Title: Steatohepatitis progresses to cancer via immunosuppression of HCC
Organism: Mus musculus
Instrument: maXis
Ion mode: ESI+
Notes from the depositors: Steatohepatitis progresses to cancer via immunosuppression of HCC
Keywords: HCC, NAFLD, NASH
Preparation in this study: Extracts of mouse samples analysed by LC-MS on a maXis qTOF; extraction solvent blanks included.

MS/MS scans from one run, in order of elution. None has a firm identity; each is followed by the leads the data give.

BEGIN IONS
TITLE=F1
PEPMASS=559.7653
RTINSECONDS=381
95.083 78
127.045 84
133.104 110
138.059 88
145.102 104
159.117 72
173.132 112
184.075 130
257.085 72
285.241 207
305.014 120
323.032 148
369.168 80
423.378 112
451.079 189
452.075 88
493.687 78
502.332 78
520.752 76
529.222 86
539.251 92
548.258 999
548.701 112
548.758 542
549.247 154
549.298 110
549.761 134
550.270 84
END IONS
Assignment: Low-mass fragments fit 173.132 C13H17+. No formula scored well. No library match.

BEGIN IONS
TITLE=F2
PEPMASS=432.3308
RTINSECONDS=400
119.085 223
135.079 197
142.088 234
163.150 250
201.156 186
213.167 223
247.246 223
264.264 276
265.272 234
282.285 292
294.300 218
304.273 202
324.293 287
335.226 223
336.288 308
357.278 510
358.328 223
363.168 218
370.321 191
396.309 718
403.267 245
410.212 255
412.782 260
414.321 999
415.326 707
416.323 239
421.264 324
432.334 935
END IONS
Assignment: Mass differences fit H2O to 414.321, 2 H2O to 396.309. Low-mass fragments fit 119.085 C9H11+. No formula scored well. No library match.

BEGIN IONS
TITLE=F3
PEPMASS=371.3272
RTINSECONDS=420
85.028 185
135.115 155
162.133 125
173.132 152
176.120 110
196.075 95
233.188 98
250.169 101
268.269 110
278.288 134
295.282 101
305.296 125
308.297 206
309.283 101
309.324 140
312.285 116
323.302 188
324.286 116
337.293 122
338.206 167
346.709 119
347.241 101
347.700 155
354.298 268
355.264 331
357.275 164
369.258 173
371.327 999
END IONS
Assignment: No formula scored well. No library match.

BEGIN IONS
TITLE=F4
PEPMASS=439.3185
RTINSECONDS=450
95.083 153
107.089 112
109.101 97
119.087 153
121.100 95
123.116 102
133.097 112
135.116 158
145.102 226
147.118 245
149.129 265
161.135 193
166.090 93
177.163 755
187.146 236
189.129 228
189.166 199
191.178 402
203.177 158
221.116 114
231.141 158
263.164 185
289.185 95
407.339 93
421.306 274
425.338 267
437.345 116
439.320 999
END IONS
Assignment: Ion formula probably C29H43O3+. A better scan would help confirm this.

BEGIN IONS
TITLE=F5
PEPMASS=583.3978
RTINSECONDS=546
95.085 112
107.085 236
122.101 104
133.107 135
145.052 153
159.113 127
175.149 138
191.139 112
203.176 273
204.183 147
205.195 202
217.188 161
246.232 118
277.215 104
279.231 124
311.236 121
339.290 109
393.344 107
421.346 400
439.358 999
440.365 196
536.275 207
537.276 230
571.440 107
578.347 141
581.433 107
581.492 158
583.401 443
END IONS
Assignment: Ion formula probably C36H55O6+.

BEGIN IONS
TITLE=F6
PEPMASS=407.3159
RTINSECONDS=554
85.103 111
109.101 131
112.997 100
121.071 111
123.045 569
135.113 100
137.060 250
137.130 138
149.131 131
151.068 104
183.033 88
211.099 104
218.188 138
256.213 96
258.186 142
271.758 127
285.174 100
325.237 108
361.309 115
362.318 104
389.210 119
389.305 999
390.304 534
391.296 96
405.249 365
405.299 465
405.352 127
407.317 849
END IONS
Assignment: Ion formula probably C25H43O4+.

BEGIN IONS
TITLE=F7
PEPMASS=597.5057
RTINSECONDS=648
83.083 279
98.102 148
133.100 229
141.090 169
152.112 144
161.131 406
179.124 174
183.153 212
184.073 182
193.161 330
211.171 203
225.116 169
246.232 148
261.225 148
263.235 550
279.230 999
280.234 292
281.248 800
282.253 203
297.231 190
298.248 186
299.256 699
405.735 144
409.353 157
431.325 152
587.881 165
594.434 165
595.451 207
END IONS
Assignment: Ion formula probably C36H69O6+. A better scan would help confirm this.

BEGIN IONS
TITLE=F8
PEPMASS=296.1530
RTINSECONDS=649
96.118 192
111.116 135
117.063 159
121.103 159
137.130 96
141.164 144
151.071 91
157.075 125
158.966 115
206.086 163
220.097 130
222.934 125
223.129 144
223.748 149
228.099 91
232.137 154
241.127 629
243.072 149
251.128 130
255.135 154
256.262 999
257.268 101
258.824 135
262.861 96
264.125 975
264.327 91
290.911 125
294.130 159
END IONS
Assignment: Mass differences fit CH2O2 + H2O to 232.137. Low-mass fragments fit 141.164 C10H21+. No formula scored well. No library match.

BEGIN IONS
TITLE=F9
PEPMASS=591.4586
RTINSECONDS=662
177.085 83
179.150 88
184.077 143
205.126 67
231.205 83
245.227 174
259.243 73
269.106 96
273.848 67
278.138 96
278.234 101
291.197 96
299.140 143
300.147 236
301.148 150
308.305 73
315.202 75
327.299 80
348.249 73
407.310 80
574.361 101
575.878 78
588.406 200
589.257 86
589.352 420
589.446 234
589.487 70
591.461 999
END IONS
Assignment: No formula scored well. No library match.

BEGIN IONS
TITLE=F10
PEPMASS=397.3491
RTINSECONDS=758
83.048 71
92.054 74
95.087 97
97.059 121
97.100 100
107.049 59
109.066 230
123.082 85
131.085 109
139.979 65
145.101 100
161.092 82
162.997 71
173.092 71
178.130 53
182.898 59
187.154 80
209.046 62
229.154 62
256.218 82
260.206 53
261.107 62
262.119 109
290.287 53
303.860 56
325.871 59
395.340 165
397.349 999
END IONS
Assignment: Low-mass fragments fit 173.092 C7H13N2O3+, 161.092 C6H13N2O3+, 145.101 C11H13+, 131.085 C10H11+, 107.049 C7H7O+. No formula scored well. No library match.

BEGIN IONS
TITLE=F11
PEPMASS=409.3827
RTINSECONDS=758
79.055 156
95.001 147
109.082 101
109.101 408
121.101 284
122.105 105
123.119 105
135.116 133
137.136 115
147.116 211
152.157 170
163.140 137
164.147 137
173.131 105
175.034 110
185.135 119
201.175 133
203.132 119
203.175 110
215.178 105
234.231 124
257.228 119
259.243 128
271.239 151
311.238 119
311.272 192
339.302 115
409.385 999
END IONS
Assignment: Low-mass fragments fit 135.116 C10H15+, 121.101 C9H13+, 109.101 C8H13+. No formula scored well. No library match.

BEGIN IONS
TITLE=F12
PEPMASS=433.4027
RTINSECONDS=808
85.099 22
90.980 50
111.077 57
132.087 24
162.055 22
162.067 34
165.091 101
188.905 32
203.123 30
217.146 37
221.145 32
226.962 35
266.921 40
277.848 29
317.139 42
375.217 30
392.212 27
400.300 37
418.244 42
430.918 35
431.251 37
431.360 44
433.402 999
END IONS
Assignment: Ion formula probably C29H53O2+. A better scan would help confirm this.

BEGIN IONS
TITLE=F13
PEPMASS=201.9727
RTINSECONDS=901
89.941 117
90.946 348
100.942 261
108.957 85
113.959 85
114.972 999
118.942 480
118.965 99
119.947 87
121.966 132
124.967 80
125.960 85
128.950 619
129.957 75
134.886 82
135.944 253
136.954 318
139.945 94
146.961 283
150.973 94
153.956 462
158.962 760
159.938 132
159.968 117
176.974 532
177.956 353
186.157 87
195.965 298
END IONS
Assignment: Reads as inorganic or metal-containing ion. (p = 0.80)
